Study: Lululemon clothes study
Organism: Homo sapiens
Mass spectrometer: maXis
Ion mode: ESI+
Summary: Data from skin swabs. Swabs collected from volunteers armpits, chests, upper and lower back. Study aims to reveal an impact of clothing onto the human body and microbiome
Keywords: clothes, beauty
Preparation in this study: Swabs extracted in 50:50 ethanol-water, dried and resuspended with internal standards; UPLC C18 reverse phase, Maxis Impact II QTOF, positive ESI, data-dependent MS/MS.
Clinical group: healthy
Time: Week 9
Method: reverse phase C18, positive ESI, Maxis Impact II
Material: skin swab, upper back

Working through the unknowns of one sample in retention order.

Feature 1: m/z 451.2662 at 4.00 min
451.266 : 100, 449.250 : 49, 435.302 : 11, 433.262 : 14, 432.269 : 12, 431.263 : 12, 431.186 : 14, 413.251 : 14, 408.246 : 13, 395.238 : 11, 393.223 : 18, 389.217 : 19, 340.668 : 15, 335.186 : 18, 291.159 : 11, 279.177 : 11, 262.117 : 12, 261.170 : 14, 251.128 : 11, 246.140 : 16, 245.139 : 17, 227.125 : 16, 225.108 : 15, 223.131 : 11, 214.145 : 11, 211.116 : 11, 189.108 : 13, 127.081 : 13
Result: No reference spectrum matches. Formula: undetermined. Neutral losses: HF to 431.263.

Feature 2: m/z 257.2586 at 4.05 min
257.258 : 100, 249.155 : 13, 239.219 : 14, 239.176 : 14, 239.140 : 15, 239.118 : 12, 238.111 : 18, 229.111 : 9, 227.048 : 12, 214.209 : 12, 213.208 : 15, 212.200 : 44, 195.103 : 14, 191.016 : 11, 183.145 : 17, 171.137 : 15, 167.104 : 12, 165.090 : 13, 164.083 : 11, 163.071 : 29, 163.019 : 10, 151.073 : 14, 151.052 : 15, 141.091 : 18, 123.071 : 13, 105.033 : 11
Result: Ion formula C15H33N2O+; adduct and structure open. This scan alone may not settle the call. Much of the strong signal is not assigned to this ion.

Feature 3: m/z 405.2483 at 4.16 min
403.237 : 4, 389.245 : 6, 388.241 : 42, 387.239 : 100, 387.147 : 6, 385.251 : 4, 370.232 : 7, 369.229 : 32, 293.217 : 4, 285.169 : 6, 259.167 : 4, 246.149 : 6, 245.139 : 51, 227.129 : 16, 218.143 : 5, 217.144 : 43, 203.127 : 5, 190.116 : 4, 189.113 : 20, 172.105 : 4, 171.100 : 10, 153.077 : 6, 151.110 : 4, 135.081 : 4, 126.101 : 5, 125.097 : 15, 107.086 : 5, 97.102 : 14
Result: Ion formula probably C20H37O8+.
Peak assignments: m/z 97.102 C7H13+; m/z 107.086 C8H11+; m/z 125.097 C8H13O+; m/z 135.081 C9H11O+; m/z 153.077 C5H13O5+; m/z 171.100 C9H15O3+; m/z 189.113 C9H17O4+; m/z 203.127 C10H19O4+; m/z 217.144 C11H21O4+; m/z 227.129 C12H19O4+; m/z 245.139 C12H21O5+; m/z 259.167 C17H23O2+; m/z 285.169 C15H25O5+; m/z 369.229 C20H33O6+; m/z 387.239 C20H35O7+

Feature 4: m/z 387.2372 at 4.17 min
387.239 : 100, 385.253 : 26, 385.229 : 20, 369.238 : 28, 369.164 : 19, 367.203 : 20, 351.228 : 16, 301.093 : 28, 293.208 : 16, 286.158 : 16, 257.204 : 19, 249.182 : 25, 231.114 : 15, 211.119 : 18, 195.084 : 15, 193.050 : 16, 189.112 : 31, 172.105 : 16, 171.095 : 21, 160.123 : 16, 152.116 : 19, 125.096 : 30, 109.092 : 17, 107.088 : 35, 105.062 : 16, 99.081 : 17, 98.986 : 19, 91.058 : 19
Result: Ion formula C20H35O7+; adduct and structure open. This ion alone may not settle the call. Much of the strong signal is not assigned to this ion.

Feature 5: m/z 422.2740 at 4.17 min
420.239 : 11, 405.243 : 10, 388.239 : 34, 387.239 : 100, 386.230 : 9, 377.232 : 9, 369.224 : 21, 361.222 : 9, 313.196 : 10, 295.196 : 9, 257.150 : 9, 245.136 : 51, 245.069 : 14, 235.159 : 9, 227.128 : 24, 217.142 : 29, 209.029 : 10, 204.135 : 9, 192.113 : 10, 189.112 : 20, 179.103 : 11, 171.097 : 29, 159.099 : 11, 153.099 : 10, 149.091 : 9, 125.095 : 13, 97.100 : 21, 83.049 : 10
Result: Ion formula probably C21H38F2NO5+. This scan alone may not settle the call. (p = 0.72).
Possible structures for C21H34F2O5 [M+NH4]+ (probability): 0.30 cobiprostone, CCC(C)CC(F)(F)C1(O)CCC2C(CC(=O)C2CCCCCCC(=O)O)O1; 0.70 not listed
Peak assignments: m/z 83.049 C5H7O+; m/z 97.100 C7H13+; m/z 125.095 C8H13O+; m/z 159.099 C9H13F2+; m/z 171.097 C10H13F2+; m/z 189.112 C9H17O4+; m/z 313.196 C18H27F2O2+; m/z 361.222 C19H31F2O4+; m/z 369.224 C21H31F2O3+; m/z 405.243 C21H35F2O5+

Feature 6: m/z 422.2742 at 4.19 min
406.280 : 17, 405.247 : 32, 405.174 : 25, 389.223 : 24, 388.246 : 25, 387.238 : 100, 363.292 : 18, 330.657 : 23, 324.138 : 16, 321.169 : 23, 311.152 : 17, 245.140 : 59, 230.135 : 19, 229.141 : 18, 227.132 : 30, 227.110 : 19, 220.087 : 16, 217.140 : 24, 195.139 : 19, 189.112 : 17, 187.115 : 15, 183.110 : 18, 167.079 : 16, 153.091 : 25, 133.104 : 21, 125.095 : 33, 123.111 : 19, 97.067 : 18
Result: Ion formula probably C21H38F2NO5+. This scan alone may not settle the call. (p = 0.72).
Peak assignments: m/z 125.095 C8H13O+; m/z 133.104 C7H14FO+; m/z 187.115 C10H16FO2+; m/z 189.112 C9H17O4+; m/z 245.140 C12H21O5+; m/z 387.238 C21H33F2O4+; m/z 388.246 C20H35FNO5+; m/z 405.247 C21H35F2O5+

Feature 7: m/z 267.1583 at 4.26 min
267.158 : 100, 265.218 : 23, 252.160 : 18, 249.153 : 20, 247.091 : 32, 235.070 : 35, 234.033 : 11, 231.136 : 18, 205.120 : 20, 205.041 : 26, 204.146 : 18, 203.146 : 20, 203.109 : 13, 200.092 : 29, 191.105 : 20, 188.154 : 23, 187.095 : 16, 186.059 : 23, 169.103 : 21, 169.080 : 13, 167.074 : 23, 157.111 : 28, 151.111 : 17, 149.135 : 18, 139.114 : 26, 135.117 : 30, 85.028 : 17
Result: Ion formula probably C15H23O4+. Much of the strong signal is not assigned to this ion.

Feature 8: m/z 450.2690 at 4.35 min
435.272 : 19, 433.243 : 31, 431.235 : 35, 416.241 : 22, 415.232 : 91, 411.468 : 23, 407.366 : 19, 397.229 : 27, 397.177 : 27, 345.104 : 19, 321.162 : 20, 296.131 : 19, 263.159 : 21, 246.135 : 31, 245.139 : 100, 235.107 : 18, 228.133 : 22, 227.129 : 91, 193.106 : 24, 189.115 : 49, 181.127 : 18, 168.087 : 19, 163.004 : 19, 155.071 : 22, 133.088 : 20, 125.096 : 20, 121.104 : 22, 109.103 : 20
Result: Ion formula C21H40NO9+; adduct and structure open. Likely class: Glycerolipids. This scan alone may not settle the call. (p = 0.98).
Peak assignments: m/z 109.103 C8H13+; m/z 125.096 C8H13O+; m/z 133.088 C6H13O3+; m/z 155.071 C8H11O3+; m/z 168.087 C5H14NO5+; m/z 193.106 C8H17O5+; m/z 227.129 C12H19O4+; m/z 245.139 C12H21O5+; m/z 246.135 C11H20NO5+; m/z 296.131 C11H22NO8+; m/z 415.232 C21H35O8+; m/z 433.243 C21H37O9+

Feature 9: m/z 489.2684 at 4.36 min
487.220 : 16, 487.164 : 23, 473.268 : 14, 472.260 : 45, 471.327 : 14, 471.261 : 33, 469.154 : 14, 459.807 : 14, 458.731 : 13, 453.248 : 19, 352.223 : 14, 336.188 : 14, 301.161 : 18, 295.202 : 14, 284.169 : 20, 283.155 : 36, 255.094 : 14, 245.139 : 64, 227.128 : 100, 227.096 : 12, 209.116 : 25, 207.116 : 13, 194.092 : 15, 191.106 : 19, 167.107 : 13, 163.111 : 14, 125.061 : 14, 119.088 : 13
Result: Ion formula probably C24H41O10+. (p = 0.57).
Peak assignments: m/z 125.061 C7H9O2+; m/z 163.111 C11H15O+; m/z 167.107 C10H15O2+; m/z 191.106 C12H15O2+; m/z 207.116 C16H15+; m/z 209.116 C12H17O3+; m/z 227.128 C12H19O4+; m/z 245.139 C12H21O5+; m/z 283.155 C15H23O5+; m/z 453.248 C24H37O8+; m/z 471.261 C24H39O9+

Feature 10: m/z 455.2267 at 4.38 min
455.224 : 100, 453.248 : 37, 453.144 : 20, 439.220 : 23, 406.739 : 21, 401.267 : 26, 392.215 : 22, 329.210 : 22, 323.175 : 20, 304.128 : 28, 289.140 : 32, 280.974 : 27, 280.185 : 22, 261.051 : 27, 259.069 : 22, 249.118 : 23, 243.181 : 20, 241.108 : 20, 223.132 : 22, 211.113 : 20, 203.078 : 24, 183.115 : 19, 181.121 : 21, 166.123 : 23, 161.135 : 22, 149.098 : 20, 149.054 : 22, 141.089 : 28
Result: Ion formula C21H36NaO9+; adduct and structure open. This ion alone may not settle the call.

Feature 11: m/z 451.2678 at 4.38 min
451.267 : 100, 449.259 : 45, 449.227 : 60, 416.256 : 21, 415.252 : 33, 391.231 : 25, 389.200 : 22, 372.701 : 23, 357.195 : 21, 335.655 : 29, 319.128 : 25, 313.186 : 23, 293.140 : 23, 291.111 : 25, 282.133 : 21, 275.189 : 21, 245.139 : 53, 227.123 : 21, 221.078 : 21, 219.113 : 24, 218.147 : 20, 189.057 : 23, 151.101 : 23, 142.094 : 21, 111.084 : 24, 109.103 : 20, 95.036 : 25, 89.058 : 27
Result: Ion formula probably C21H40NO9+. What was isolated is the M+1 isotope of that ion.

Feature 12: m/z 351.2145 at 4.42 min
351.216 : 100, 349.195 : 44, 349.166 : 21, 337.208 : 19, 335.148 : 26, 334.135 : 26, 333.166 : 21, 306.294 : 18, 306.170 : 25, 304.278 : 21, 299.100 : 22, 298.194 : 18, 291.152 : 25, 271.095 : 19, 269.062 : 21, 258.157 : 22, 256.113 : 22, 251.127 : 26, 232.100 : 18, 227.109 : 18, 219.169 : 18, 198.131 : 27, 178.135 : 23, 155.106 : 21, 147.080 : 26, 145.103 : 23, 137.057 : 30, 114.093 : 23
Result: Ion formula probably C20H31O5+. This scan alone may not settle the call. Much of the strong signal is not assigned to this ion.

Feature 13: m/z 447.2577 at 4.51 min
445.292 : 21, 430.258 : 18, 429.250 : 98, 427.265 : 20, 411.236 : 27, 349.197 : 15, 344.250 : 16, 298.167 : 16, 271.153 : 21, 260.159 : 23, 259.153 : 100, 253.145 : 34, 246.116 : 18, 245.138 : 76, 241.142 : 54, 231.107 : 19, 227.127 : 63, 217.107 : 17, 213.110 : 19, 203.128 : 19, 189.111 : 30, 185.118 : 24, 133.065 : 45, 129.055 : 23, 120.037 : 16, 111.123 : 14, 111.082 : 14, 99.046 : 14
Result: Ion formula probably C22H39O9+.
Peak assignments: m/z 99.046 C5H7O2+; m/z 111.082 C7H11O+; m/z 129.055 C6H9O3+; m/z 133.065 C9H9O+; m/z 185.118 C10H17O3+; m/z 189.111 C9H17O4+; m/z 203.128 C10H19O4+; m/z 213.110 C11H17O4+; m/z 217.107 C10H17O5+; m/z 227.127 C12H19O4+; m/z 241.142 C13H21O4+; m/z 245.138 C12H21O5+; m/z 253.145 C14H21O4+; m/z 259.153 C13H23O5+; m/z 271.153 C14H23O5+; m/z 349.197 C20H29O5+; m/z 411.236 C22H35O7+; m/z 429.250 C22H37O8+

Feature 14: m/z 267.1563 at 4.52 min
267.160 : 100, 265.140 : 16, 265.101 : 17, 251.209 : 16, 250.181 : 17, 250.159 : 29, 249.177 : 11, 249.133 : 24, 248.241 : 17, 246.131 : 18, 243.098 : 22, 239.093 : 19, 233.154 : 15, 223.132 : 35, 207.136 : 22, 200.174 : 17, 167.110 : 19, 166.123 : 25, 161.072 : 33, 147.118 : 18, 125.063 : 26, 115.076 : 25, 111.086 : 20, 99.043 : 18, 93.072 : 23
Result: Ion formula probably C15H23O4+. This scan alone may not settle the call.

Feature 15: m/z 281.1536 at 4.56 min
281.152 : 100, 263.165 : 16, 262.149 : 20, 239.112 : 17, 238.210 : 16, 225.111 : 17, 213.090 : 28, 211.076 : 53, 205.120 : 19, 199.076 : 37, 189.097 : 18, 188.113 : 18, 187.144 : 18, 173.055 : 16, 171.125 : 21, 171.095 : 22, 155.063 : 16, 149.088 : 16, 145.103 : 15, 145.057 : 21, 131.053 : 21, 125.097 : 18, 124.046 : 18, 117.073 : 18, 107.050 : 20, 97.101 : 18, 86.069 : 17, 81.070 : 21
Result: Ion formula probably C19H21O2+. Much of the strong signal is not assigned to this ion.
